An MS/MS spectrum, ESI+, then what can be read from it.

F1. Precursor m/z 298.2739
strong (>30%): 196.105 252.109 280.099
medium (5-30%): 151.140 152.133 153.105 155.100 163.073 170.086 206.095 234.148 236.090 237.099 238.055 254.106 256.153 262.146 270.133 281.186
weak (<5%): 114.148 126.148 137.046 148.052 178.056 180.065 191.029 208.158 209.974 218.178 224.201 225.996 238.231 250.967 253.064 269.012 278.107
Ion formula probably C18H36NO2+. Much of the strong signal is not assigned to this ion. tR 206 s.

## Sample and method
Organism or sample type: Fungi
Instrument: amaZon X
Preparation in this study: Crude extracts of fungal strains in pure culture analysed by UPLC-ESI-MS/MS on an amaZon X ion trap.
Method: UPLC-ESI-MS/MS, amaZon X
Setting: root endosphere isolate
Material: crude extract of pure fungal culture
Title: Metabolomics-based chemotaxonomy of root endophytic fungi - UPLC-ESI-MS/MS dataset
